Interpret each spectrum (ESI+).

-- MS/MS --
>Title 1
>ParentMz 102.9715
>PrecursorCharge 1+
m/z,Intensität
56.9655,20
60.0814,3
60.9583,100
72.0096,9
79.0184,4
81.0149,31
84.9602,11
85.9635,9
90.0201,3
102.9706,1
Precursor loses H2O to 84.9602, CH2O2 to 56.9655. No formula scored well. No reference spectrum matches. Retention 89 s.

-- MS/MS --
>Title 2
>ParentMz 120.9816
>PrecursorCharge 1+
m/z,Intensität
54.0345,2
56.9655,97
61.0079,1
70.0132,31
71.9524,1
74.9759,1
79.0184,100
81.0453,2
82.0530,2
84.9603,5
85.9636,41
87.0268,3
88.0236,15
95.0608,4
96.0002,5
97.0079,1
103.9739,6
Likely inorganic or metal-containing ion. A better scan would help confirm this. Retention 90 s.

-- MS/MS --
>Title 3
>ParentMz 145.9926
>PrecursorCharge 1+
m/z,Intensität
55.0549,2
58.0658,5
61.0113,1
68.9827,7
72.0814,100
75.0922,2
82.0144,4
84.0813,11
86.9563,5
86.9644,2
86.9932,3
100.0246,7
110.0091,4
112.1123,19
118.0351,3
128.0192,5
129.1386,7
No formula scored well. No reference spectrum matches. Retention 91 s.

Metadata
Sample origin: Arabidopsis thaliana
Instrument: Q Exactive
Preparation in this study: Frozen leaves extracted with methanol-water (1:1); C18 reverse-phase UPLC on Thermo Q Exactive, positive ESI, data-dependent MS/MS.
Run details: extract: methanol-water (1:1); material: leaves; treatment: wounding; time: 0 h after wounding; setting: ambient light; genotype: sulfotransferase 2a mutant; method: C18 reverse phase, positive ESI, Q Exactive
Dataset: Athaliana WT mutant 0-6h positive mode
